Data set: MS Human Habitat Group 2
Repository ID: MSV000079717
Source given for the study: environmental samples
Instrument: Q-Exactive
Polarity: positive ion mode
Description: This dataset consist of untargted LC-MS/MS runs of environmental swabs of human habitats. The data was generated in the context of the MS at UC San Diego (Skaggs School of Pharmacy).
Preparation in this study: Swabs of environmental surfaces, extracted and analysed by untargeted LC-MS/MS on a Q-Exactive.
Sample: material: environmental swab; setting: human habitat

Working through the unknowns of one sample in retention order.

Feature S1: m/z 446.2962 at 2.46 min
103.0757;100 C5H11O2+
89.0602;96 C4H9O2+
133.0860;65 C6H13O3+
147.1015;38 C7H15O3+
181.0497;30 C9H9O4+
99.0446;20 C5H7O2+
177.1125;19 C8H17O4+
95.0495;18 C6H7O+
86.0970;16
429.2716;16 C19H41O10+ (NH3 lost)
109.0651;15 C7H9O+
165.0910;14 C10H13O2+
123.0821;14
87.0454;13
93.0704;13 C7H9+
151.0775;12
125.0601;12 C7H9O2+
107.0871;11
149.0961;11 C10H13O+
135.0805;11 C9H11O+
111.0808;11 C7H11O+
137.0614;10
139.0772;10
141.0927;10
127.0769;10
153.0933;10
151.0412;10
101.0612;9
167.1089;9
97.0663;9
83.0505;9
81.0712;9
104.0804;8
163.1136;8
161.0981;8
183.1036;8
Interpretation: Tentative composition C19H44NO10+. Class: Organooxygen compounds. Estimated probability 0.61.
Structure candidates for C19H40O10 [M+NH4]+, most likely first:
- nonaethylene glycol monomethyl ether, COCCOCCOCCOCCOCCOCCOCCOCCOCCO: 0.45
- something else: 0.55

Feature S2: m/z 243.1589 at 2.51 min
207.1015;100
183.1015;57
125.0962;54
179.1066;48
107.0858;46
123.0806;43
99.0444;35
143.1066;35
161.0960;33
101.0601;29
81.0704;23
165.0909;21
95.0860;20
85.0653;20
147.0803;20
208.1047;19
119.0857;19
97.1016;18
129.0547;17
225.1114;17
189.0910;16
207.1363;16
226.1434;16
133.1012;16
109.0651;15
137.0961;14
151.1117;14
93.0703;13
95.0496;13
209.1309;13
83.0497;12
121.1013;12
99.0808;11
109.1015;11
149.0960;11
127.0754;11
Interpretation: Precursor loses C6H10O4 to 97.1016. Low-mass fragments fit 129.0547 C6H9O3+, 121.1013 C9H13+, 109.1015 C8H13+, 109.0651 C7H9O+, 107.0858 C8H11+, 101.0601 C5H9O2+, 99.0808 C6H11O+, 99.0444 C5H7O2+, 97.1016 C7H13+, 95.0860 C7H11+, 95.0496 C6H7O+, 93.0703 C7H9+, 85.0653 C5H9O+, 83.0497 C5H7O+, 81.0704 C6H9+.

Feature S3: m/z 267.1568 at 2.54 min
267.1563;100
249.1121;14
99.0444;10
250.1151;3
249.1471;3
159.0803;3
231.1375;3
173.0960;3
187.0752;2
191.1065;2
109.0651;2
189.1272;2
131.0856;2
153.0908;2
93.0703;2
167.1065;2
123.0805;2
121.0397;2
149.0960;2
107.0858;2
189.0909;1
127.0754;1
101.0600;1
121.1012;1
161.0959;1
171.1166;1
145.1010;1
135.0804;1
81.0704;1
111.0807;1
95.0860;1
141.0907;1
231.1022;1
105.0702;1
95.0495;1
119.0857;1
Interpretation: Tentative composition C13H24NaO4+. May be an in-source fragment.

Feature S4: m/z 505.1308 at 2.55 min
505.1313;100 C22H26NaO12+ precursor
181.0494;14 C9H9O4+
89.0602;9 C4H9O2+
133.0860;6 C6H13O3+
147.0471;4
162.0286;4 C7H7NaO3+•
365.0835;3 C15H18NaO9+
133.1028;3
209.1537;2 C13H21O2+
177.1120;2 C8H17O4+
220.0345;2 C9H9NaO5+•
191.1432;2 C13H19O+
210.1570;2
95.0164;2
134.1061;2
163.0777;1
87.0446;1 C4H7O2+
182.0528;1
109.0650;1 C7H9O+
137.0963;1 C9H13O+
192.1486;1
85.0297;1
95.0505;1
99.0456;1
86.0977;1
191.0749;1
121.1028;1
103.0403;1
107.0870;1
135.0820;1
137.0613;1
267.1606;1 C15H23O4+
81.0712;1
123.0823;1
151.0770;1
447.3535;1
Interpretation: [M+Na]+ of C22H26O12; a weak lead is 4-Hydroxy-2-methoxyphenol 1-O-(6-O-syringoyl)glucoside, COc1cc(O)ccc1OC1OC(COC(=O)c2cc(OC)c(O)c(OC)c2)C(O)C(O)C1O or something close to it. Estimated probability 0.52.
Structure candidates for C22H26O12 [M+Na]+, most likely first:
- 4-Hydroxy-2-methoxyphenol 1-O-(6-O-syringoyl)glucoside, COc1cc(O)ccc1OC1OC(COC(=O)c2cc(OC)c(O)c(OC)c2)C(O)C(O)C1O: 0.20
- COc1cc(OC2OC(COC(=O)c3cc(OC)c(O)c(OC)c3)C(O)C(O)C2O)ccc1O: 0.16
- something else: 0.64

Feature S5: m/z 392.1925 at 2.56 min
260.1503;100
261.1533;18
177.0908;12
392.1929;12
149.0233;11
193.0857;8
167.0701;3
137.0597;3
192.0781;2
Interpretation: Probably not a sample metabolite as such: magnesium adduct ion, MgC16H33N2O5Cl+. Estimated probability 0.54.

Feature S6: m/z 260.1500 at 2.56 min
260.1502;100 C12H22NO5+ precursor
227.1639;13
209.1534;10
214.1435;9 C11H20NO3+ (CH2O2 lost)
86.0969;8 C5H12N+
143.1066;7 C8H15O2+
109.1014;7 C8H13+
127.1118;6 C8H15O+
172.0616;6 C7H10NO4+ (C5H12O lost)
125.0961;5
242.1388;5 C12H20NO4+ (H2O lost)
196.1331;4 C11H18NO2+ (CH2O2 + H2O lost)
123.0805;4
151.1116;3 C10H15O+
90.0554;3 C3H8NO2+
99.0444;3 C5H7O2+
160.0616;3 C6H10NO4+
191.1430;3
107.0858;2 C8H11+
95.0859;2 C7H11+
97.1016;2 C7H13+
81.0704;2 C6H9+
183.1016;2 C10H15O3+ (C2H7NO2 lost)
133.1029;2
111.0444;2 C6H7O2+
189.0647;2
85.0653;2 C5H9O+
173.1322;2
101.0601;2 C5H9O2+
189.1144;2 C12H15NO+•
215.1465;2
99.0808;2 C6H11O+
207.1013;2 C12H15O3+ (2 H2O + NH3 lost)
86.0606;1 C4H8NO+
119.0857;1 C9H11+
127.0754;1 C7H11O2+
Interpretation: Tentative composition C12H22NO5+. Estimated probability 0.75.

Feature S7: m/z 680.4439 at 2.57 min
89.0602;100 C4H9O2+
133.0860;79 C6H13O3+
177.1120;24 C8H17O4+
181.0494;16 C9H9O4+
87.0446;16 C4H7O2+
680.4415;11 C30H66NO15+ precursor
635.3849;7 C28H59O15+ (C2H7N lost)
134.0892;6
131.0704;6 C6H11O3+
221.1382;5 C10H21O5+
90.0635;5
137.0596;4
175.0964;4
151.0391;3
636.3884;3
260.1497;3
283.1747;2
178.1159;2
107.0707;2
Interpretation: Likely formula C30H62O15 ([M+NH4]+, ion C30H66NO15+). Class: Organooxygen compounds. Estimated probability 0.86.
Structure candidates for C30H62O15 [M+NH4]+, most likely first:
- CCOCCOCCOCCOCCOCCOCCOCCOCCOCCOCCOCCOCCOCCOCCO: 0.43
- OCCOCCOCCOCCOCCOCCOCCCCOCCOCCOCCOCCOCCOCCOCCO: 0.17
- something else: 0.40

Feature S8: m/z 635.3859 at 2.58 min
89.0602;100 C4H9O2+
133.0859;62 C6H13O3+
87.0446;17 C4H7O2+
177.1120;14 C8H17O4+
181.0494;8 C9H9O4+
103.0393;7 C4H7O3+
90.0635;5
131.0703;5 C6H11O3+
134.0892;4
175.0968;3
107.0707;2
Interpretation: Likely HO-PEG14-OH, OCCOCCOCCOCCOCCOCCOCCOCCOCCOCCOCCOCCOCCOCCO (C28H58O15, [M+H]+). Estimated probability 0.83.
Structure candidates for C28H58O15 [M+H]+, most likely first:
- HO-PEG14-OH, OCCOCCOCCOCCOCCOCCOCCOCCOCCOCCOCCOCCOCCOCCO: 0.83
- something else: 0.17
